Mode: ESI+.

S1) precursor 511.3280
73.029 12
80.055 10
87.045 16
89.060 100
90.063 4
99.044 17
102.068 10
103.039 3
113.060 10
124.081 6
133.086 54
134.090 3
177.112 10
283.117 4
By mass alone: 113.060 C6H9O2+, 99.044 C5H7O2+, 89.060 C4H9O2+, 87.045 C4H7O2+, 73.029 C3H5O2+. Formula: undetermined. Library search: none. Elutes at 5.8 min.

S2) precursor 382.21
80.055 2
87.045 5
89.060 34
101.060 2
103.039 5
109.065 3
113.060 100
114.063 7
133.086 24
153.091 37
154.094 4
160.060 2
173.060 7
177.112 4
By mass alone: 113.060 C6H9O2+, 89.060 C4H9O2+, 87.045 C4H7O2+. Formula: undetermined. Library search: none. Elutes at 5.9 min.

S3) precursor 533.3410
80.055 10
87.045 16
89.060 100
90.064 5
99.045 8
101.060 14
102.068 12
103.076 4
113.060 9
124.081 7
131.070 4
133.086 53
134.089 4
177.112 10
By mass alone: 113.060 C6H9O2+, 101.060 C5H9O2+, 99.045 C5H7O2+, 89.060 C4H9O2+, 87.045 C4H7O2+. Formula: undetermined. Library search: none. Elutes at 5.8 min.

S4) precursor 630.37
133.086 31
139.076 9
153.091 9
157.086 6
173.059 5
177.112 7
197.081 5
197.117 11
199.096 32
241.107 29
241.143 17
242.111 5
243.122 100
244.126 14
Formula: undetermined. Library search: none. Elutes at 5.9 min.

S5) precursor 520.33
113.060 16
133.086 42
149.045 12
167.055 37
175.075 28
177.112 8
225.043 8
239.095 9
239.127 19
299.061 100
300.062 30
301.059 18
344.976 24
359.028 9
Likely siloxane background ion. Elutes at 5.9 min.

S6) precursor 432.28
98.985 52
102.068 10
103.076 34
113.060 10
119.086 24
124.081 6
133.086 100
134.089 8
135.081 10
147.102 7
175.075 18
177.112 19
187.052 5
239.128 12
By mass alone: 119.086 C9H11+, 113.060 C6H9O2+, 103.076 C5H11O2+. Formula: undetermined. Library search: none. Elutes at 5.8 min.

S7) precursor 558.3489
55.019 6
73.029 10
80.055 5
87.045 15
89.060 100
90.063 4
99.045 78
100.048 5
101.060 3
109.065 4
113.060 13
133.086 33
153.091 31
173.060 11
By mass alone: 113.060 C6H9O2+, 99.045 C5H7O2+, 89.060 C4H9O2+, 87.045 C4H7O2+, 73.029 C3H5O2+, 55.019 C3H3O+. Formula: undetermined. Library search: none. Elutes at 5.9 min.

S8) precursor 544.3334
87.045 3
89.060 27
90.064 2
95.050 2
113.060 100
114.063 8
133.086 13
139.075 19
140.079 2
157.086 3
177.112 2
By mass alone: 113.060 C6H9O2+, 89.060 C4H9O2+. Formula: undetermined. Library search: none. Elutes at 5.8 min.

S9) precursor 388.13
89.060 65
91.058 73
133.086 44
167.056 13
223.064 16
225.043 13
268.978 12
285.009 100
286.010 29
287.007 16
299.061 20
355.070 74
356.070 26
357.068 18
Likely siloxane background ion. This scan alone may not settle the call. Elutes at 5.8 min.

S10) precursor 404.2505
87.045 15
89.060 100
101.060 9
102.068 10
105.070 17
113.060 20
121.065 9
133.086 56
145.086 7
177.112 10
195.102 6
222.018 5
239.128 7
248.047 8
By mass alone: 113.060 C6H9O2+, 105.070 C8H9+, 101.060 C5H9O2+, 89.060 C4H9O2+, 87.045 C4H7O2+. Formula: undetermined. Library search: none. Elutes at 5.9 min.

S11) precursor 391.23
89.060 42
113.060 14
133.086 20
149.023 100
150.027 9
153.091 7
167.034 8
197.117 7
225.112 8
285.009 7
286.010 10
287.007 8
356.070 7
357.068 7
By mass alone: 113.060 C6H9O2+, 89.060 C4H9O2+. Formula: undetermined. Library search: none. Elutes at 5.9 min.

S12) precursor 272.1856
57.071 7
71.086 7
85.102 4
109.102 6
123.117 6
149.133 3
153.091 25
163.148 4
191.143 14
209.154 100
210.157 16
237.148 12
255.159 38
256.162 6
By mass alone: 123.117 C9H15+, 109.102 C8H13+, 71.086 C5H11+, 57.071 C4H9+. Formula: undetermined. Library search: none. Elutes at 5.9 min.

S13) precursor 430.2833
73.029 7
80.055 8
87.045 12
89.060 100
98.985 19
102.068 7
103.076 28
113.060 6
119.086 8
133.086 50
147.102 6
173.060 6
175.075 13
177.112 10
By mass alone: 119.086 C9H11+, 113.060 C6H9O2+, 103.076 C5H11O2+, 89.060 C4H9O2+, 87.045 C4H7O2+, 73.029 C3H5O2+. Formula: undetermined. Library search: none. Elutes at 5.8 min.

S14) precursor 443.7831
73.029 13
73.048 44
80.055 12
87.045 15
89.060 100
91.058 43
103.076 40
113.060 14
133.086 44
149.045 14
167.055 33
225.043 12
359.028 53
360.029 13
By mass alone: 113.060 C6H9O2+, 103.076 C5H11O2+, 89.060 C4H9O2+, 87.045 C4H7O2+, 73.029 C3H5O2+. Formula: undetermined. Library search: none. Elutes at 5.9 min.

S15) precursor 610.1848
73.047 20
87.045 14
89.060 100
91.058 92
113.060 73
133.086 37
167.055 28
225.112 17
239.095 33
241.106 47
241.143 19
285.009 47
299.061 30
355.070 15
By mass alone: 113.060 C6H9O2+, 89.060 C4H9O2+, 87.045 C4H7O2+. Formula: undetermined. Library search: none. Elutes at 5.9 min.

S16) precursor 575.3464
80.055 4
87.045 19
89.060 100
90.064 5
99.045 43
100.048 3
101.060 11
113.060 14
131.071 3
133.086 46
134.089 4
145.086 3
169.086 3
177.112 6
By mass alone: 113.060 C6H9O2+, 101.060 C5H9O2+, 99.045 C5H7O2+, 89.060 C4H9O2+, 87.045 C4H7O2+. Formula: undetermined. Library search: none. Elutes at 5.8 min.

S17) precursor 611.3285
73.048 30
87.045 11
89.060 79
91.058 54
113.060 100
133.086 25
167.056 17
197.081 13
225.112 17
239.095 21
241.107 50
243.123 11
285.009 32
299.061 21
By mass alone: 113.060 C6H9O2+, 89.060 C4H9O2+, 87.045 C4H7O2+. Formula: undetermined. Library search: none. Elutes at 5.8 min.

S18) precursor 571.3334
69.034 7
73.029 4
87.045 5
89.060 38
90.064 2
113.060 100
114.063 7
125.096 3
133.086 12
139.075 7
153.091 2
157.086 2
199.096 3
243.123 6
By mass alone: 113.060 C6H9O2+, 89.060 C4H9O2+, 69.034 C4H5O+. Formula: undetermined. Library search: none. Elutes at 5.9 min.

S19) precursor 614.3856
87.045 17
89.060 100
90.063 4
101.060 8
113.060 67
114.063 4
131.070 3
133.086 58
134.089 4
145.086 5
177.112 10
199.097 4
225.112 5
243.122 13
By mass alone: 113.060 C6H9O2+, 101.060 C5H9O2+, 89.060 C4H9O2+, 87.045 C4H7O2+. Formula: undetermined. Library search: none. Elutes at 5.9 min.

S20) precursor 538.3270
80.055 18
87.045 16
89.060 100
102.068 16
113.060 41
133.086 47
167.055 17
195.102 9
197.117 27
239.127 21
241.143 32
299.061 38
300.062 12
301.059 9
By mass alone: 113.060 C6H9O2+, 89.060 C4H9O2+, 87.045 C4H7O2+. Formula: undetermined. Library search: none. Elutes at 5.9 min.

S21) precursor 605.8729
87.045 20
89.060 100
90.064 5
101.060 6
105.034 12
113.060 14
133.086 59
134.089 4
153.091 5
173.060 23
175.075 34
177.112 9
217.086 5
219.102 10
By mass alone: 113.060 C6H9O2+, 101.060 C5H9O2+, 89.060 C4H9O2+, 87.045 C4H7O2+. Formula: undetermined. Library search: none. Elutes at 5.9 min.

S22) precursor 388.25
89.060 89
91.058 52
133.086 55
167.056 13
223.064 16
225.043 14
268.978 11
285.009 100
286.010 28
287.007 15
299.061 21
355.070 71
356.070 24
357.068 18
Reads as magnesium adduct ion (MgC14H37N4O5Na+). Elutes at 5.9 min.

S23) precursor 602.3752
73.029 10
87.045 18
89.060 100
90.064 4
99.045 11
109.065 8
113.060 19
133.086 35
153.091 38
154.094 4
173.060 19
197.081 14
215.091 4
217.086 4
By mass alone: 113.060 C6H9O2+, 109.065 C7H9O+, 99.045 C5H7O2+, 89.060 C4H9O2+, 87.045 C4H7O2+, 73.029 C3H5O2+. Formula: undetermined. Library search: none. Elutes at 5.9 min.

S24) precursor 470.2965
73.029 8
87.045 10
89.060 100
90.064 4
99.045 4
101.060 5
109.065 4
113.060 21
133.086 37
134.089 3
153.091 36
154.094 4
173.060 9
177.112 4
By mass alone: 113.060 C6H9O2+, 89.060 C4H9O2+, 87.045 C4H7O2+, 73.029 C3H5O2+. Formula: undetermined. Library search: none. Elutes at 5.8 min.

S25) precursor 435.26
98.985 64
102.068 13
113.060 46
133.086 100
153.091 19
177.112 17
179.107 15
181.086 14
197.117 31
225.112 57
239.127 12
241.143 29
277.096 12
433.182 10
By mass alone: 113.060 C6H9O2+. Formula: undetermined. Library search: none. Elutes at 5.8 min.

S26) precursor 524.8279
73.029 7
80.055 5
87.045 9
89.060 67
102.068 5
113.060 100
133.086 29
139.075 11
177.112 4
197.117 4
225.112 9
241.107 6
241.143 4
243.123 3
By mass alone: 113.060 C6H9O2+, 89.060 C4H9O2+, 87.045 C4H7O2+, 73.029 C3H5O2+. Formula: undetermined. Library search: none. Elutes at 5.8 min.

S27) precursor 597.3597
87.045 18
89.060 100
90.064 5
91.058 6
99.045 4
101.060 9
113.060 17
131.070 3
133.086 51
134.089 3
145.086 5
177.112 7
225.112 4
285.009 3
By mass alone: 113.060 C6H9O2+, 101.060 C5H9O2+, 89.060 C4H9O2+, 87.045 C4H7O2+. Formula: undetermined. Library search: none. Elutes at 5.9 min.

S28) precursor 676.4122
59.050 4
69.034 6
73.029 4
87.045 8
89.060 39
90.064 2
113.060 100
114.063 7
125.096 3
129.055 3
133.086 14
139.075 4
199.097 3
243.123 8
By mass alone: 113.060 C6H9O2+, 89.060 C4H9O2+, 87.045 C4H7O2+, 69.034 C4H5O+. Formula: undetermined. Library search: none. Elutes at 5.8 min.

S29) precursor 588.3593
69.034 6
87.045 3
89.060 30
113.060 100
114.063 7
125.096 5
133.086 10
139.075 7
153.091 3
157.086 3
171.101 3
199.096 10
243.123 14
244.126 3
By mass alone: 113.060 C6H9O2+, 89.060 C4H9O2+, 69.034 C4H5O+. Formula: undetermined. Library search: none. Elutes at 5.9 min.

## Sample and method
Sample origin: Theonella swinhoei
Acquired on: Q Exactive
Preparation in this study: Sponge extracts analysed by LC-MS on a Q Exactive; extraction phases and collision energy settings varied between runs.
Project: Theonella swinhoei (white chemotype)
